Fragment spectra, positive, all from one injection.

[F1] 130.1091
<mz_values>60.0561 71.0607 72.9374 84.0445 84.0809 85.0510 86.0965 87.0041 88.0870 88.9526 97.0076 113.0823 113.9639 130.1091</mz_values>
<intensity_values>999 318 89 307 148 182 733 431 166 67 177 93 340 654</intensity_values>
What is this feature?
Ion C4H12N5+, likely [M+H]+ of C4H11N5; structure open. Retention 2.3 min.

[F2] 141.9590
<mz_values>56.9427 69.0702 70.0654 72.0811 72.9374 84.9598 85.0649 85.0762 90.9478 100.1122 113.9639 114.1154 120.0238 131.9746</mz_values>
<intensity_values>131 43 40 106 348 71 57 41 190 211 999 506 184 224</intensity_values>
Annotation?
Likely inorganic or metal-containing ion. Retention 2.5 min.

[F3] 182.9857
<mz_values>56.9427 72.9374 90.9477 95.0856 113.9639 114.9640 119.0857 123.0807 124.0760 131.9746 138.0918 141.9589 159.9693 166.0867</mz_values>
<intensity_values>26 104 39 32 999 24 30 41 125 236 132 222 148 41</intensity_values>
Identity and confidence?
Likely inorganic or metal-containing ion. Retention 2.5 min.

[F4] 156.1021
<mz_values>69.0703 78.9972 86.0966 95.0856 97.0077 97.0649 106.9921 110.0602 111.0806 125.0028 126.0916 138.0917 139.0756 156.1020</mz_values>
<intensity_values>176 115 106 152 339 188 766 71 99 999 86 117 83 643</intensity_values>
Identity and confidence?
Ion C8H14NO2+, likely [M+H]+ of C8H13NO2; structure open. Much of the strong signal is not assigned to this ion. Retention 2.5 min.

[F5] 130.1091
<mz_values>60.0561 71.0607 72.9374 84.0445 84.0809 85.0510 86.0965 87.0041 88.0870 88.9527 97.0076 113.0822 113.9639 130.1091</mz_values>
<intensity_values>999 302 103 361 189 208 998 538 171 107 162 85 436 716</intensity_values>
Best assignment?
Ion C4H12N5+, likely [M+H]+ of C4H11N5; structure open. Retention 2.5 min.

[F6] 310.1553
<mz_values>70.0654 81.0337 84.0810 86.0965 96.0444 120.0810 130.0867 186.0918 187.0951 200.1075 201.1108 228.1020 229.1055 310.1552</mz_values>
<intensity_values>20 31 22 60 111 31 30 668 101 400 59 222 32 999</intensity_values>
<assignment>"" "C5H5O+" "" "C5H12N+" "C5H6NO+" "C8H10N+" "C6H12NO2+" "C12H12NO+" "" "C13H14NO+" "" "C14H14NO2+" "" "C18H20N3O2+ (precursor)"</assignment>
Annotation?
Ion C18H20N3O2+, likely [M+H]+ of C18H19N3O2; structure open. Class: Indoles and derivatives. Retention 2.5 min.
Candidates for C18H19N3O2 [M+H]+, with the chance of each: 27% Cc1nccn1CC1CCc2c(c3cccc(O)c3n2C)C1=O | 13% Cc1nccn1CC1CCc2c(c3ccc(O)cc3n2C)C1=O | 10% Cc1nccn1CC1CCc2c(c3cc(O)ccc3n2C)C1=O | 50% none of these

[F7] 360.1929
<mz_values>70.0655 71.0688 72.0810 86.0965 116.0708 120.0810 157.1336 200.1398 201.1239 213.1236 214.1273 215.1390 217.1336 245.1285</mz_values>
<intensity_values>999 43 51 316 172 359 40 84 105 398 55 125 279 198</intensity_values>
<assignment>"C4H8N+" "" "C4H10N+" "C5H12N+" "C5H10NO2+" "C8H10N+" "C8H17N2O+" "C9H18N3O2+" "C9H17N2O3+" "C10H17N2O3+" "" "C10H19N2O3+" "C13H17N2O+" "C14H17N2O2+"</assignment>
Which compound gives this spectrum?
Likely Phe-Pro-Pro, NC(Cc1ccccc1)C(=O)N1CCCC1C(=O)N1CCCC1C(=O)O or a close isomer (C19H25N3O4, [M+H]+). Class: Polypeptides. Retention 2.6 min.
Candidates for C19H25N3O4 [M+H]+, with the chance of each: 75% Phe-Pro-Pro, NC(Cc1ccccc1)C(=O)N1CCCC1C(=O)N1CCCC1C(=O)O | 25% none of these

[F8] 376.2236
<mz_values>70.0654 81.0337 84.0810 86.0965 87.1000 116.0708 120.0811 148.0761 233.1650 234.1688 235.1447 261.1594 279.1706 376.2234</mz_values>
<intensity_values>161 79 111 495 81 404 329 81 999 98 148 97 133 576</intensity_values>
<assignment>"C4H8N+" "C5H5O+" "C5H10N+" "C5H12N+" "" "C5H10NO2+" "C8H10N+" "C9H10NO+" "C14H21N2O+" "" "C13H19N2O2+" "C15H21N2O2+" "C15H23N2O3+" "C20H30N3O4+ (precursor)"</assignment>
What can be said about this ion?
Ion C20H30N3O4+, likely [M+H]+ of C20H29N3O4; structure open. Retention 2.6 min.
Candidates for C20H29N3O4 [M+H]+, with the chance of each: 5% Phe-Ile-Pro, CCC(C)C(NC(=O)C(N)Cc1ccccc1)C(=O)N1CCCC1C(=O)O | 4% Leu-Phe-Pro, CC(C)CC(N)C(=O)NC(Cc1ccccc1)C(=O)N1CCCC1C(=O)O | 4% Phe-Leu-Pro, CC(C)CC(NC(=O)C(N)Cc1ccccc1)C(=O)N1CCCC1C(=O)O | 4% Ile-Phe-Pro, CCC(C)C(N)C(=O)NC(Cc1ccccc1)C(=O)N1CCCC1C(=O)O | 83% none of these

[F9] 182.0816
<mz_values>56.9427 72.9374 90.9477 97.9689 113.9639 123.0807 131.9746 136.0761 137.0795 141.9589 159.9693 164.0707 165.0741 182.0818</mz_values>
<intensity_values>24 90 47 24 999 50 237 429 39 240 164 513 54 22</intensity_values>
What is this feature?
Tentative composition C9H12NO3+. Much of the strong signal is not assigned to this ion. Retention 2.7 min.

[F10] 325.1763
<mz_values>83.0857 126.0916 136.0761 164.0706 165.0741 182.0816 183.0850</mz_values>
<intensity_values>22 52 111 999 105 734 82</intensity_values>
<assignment>"" "C7H12NO+" "C8H10NO+" "C9H10NO2+" "" "C9H12NO3+" ""</assignment>
What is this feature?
Tentative composition C16H25N2O5+. Another ion of the same compound would help confirm this. Retention 2.9 min.

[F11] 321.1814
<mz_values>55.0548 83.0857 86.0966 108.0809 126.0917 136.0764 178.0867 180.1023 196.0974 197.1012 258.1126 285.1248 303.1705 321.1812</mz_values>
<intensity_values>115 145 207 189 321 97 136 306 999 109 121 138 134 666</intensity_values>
<assignment>"C4H7+" "C6H11+" "C5H12N+" "C7H10N+" "C7H12NO+" "C8H10NO+" "C10H12NO2+" "C10H14NO2+" "C10H14NO3+" "" "C15H16NO3+" "" "C17H23N2O3+" "C17H25N2O4+ (precursor)"</assignment>
Identity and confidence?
Tentative composition C17H25N2O4+. This scan alone may not settle the call. Retention 2.9 min.

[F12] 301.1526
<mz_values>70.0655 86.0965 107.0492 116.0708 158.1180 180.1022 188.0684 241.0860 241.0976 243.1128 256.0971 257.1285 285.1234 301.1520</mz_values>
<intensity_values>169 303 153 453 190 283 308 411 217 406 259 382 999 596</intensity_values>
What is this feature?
Composition C15H22N2NaO3+; not identified further. Another ion of the same compound would help confirm this. Retention 3.0 min.

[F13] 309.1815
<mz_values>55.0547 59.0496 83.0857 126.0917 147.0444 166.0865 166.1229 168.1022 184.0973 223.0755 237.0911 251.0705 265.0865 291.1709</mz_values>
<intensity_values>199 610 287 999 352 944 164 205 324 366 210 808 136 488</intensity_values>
<assignment>"C4H7+" "C3H7O+" "C6H11+" "C7H12NO+" "C9H7O2+" "C9H12NO2+" "C10H16NO+" "C9H14NO2+" "C9H14NO3+" "" "" "" "" "C16H23N2O3+"</assignment>
What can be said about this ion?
Tentative composition C16H25N2O4+. This scan alone may not settle the call. Retention 3.1 min.

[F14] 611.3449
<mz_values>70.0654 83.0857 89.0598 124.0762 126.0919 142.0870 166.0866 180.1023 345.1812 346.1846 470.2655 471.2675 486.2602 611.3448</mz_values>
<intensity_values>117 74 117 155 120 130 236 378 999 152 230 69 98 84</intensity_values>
<assignment>"C4H8N+" "C6H11+" "" "C7H10NO+" "C7H12NO+" "C7H12NO2+" "C9H12NO2+" "C10H14NO2+" "C19H25N2O4+" "" "C26H36N3O5+" "" "C26H36N3O6+" "C33H47N4O7+ (precursor)"</assignment>
What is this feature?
Ion C33H47N4O7+, likely [M+H]+ of C33H46N4O7; structure open. Class: Tetrapyrroles and derivatives. Retention 3.1 min.
Candidates for C33H46N4O7 [M+H]+, with the chance of each: 9% CCC1C(C=C2NC(Cc3[nH]c(CC4NC(=O)C(C(C)O)=C4C)c(C)c3CCC(=O)O)=C(CCC(=O)O)C2C)NC(=O)C1C | 7% CCC1C(CC2=NC(Cc3[nH]c(CC4NC(=O)C(CCO)=C4C)c(C)c3CCC(=O)O)C(CCC(=O)O)=C2C)NC(=O)C1C (in silico) | 4% CCC1=C(C)C(Cc2[nH]c(Cc3[nH]c(CC4NC(=O)C(C)C4CCO)c(C)c3CCC(=O)O)c(CCC(=O)O)c2C)NC1=O (in silico) | 80% none of these

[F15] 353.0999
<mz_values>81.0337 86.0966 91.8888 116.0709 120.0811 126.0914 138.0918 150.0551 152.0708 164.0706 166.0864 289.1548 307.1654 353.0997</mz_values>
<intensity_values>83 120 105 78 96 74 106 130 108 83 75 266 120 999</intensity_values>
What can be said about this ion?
By mass alone: 152.0708 C8H10NO2+, 138.0918 C8H12NO+, 126.0914 C7H12NO+, 120.0811 C8H10N+, 116.0709 C5H10NO2+, 86.0966 C5H12N+, 81.0337 C5H5O+. No formula scored well. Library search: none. Retention 3.2 min.

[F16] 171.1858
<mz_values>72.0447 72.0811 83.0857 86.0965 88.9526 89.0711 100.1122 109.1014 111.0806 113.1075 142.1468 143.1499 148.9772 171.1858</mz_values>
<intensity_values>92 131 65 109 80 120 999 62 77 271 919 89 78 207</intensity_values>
<assignment>"" "C4H10N+" "C6H11+" "C5H12N+" "" "" "C6H14N+" "" "" "C6H13N2+" "" "" "" "C10H23N2+ (precursor)"</assignment>
What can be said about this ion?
Ion C10H23N2+, likely [M+H]+ of C10H22N2; structure open. Retention 3.2 min.
Candidates for C10H22N2 [M+H]+, with the chance of each: 15% N,N,N',N'-tetraethylethene-1,2-diamine, CCN(C=CN(CC)CC)CC | 85% none of these

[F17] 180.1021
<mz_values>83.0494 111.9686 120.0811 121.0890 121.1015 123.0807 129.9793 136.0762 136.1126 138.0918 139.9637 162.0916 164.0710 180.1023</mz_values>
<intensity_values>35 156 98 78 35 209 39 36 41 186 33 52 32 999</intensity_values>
<assignment>"C5H7O+" "" "C8H10N+" "C8H11N+•" "C9H13+" "C8H11O+" "" "C8H10NO+" "C9H14N+" "C8H12NO+" "" "C10H12NO+" "C9H10NO2+" "C10H14NO2+ (precursor)"</assignment>
Annotation?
Composition C10H14NO2+; not identified further. This scan alone may not settle the call. Retention 3.3 min.

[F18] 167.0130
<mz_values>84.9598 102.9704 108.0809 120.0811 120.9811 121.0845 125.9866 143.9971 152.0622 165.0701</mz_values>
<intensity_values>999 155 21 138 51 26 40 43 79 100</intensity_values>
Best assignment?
Probably not a sample metabolite as such: calcium adduct ion, CaC5H7N2O2+. Retention 3.4 min.

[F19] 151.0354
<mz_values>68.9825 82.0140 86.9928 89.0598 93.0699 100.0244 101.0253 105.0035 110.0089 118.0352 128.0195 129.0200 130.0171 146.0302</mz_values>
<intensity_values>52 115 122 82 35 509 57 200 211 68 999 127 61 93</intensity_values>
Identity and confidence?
Probably not a sample metabolite as such: magnesium adduct ion, MgC5H7N2O2+. Retention 3.4 min.

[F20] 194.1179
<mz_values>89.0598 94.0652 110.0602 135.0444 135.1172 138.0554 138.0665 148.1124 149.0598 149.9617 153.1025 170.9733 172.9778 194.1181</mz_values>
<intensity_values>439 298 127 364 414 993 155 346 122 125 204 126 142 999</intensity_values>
<assignment>"" "C6H8N+" "C6H8NO+" "C8H7O2+" "C10H15+" "C7H8NO2+" "" "C10H14N+" "C9H9O2+" "" "" "" "" "C11H16NO2+ (precursor)"</assignment>
Annotation?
Ion C11H16NO2+, likely [M+H]+ of C11H15NO2; structure open. Retention 3.5 min.

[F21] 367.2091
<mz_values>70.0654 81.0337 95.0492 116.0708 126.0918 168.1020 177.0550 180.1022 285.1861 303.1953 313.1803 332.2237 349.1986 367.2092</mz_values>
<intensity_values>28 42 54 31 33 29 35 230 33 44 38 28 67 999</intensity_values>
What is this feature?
Losses from the precursor: H2O to 349.1986. By mass alone: 126.0918 C7H12NO+, 116.0708 C5H10NO2+, 95.0492 C6H7O+, 81.0337 C5H5O+, 70.0654 C4H8N+. No formula scored well. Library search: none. Retention 3.5 min.

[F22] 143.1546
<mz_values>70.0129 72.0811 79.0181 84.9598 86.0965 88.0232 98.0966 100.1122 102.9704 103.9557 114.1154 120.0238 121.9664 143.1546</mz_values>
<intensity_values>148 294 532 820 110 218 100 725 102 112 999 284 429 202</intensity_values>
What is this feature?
Ion C8H19N2+, likely [M+H]+ of C8H18N2; structure open. Much of the strong signal is not assigned to this ion. Retention 3.5 min.

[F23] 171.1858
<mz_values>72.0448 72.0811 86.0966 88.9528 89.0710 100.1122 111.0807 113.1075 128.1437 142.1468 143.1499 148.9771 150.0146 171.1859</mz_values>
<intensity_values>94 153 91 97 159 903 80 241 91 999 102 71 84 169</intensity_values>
<assignment>"" "C4H10N+" "C5H12N+" "" "" "C6H14N+" "" "C6H13N2+" "C8H18N+" "" "" "" "" "C10H23N2+ (precursor)"</assignment>
What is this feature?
Ion C10H23N2+, likely [M+H]+ of C10H22N2; structure open. Retention 3.6 min.
Candidates for C10H22N2 [M+H]+, with the chance of each: 15% N,N,N',N'-tetraethylethene-1,2-diamine, CCN(C=CN(CC)CC)CC | 85% none of these

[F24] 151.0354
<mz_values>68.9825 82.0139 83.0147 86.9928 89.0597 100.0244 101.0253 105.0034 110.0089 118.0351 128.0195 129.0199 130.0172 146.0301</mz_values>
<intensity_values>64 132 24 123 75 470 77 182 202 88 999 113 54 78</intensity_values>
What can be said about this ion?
Probably not a sample metabolite as such: magnesium adduct ion, MgC5H7N2O2+. Retention 3.8 min.

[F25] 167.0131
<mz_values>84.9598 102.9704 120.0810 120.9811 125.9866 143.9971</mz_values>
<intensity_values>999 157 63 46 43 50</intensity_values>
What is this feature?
Likely inorganic or metal-containing ion. Retention 3.8 min.

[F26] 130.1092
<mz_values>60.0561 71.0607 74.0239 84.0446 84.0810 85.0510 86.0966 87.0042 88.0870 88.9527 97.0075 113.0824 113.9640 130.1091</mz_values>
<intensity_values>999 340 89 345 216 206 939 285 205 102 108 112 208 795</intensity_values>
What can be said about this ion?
Ion C4H12N5+, likely [M+H]+ of C4H11N5; structure open. Retention 3.8 min.

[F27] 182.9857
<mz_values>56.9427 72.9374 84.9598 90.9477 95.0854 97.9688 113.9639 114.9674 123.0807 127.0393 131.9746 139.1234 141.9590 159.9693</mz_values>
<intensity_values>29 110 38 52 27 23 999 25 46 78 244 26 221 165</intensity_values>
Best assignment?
Likely inorganic or metal-containing ion. Retention 3.9 min.

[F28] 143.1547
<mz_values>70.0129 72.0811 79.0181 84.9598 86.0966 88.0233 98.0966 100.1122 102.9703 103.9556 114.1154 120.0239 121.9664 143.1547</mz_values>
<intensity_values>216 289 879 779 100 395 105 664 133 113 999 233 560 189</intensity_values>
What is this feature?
Ion C8H19N2+, likely [M+H]+ of C8H18N2; structure open. Much of the strong signal is not assigned to this ion. Retention 3.9 min.

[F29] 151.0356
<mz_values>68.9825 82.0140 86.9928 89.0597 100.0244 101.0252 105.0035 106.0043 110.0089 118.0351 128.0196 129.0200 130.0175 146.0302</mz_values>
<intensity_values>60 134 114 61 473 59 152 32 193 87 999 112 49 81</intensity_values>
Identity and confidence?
Probably not a sample metabolite as such: magnesium adduct ion, MgC5H7N2O2+. Retention 4.0 min.
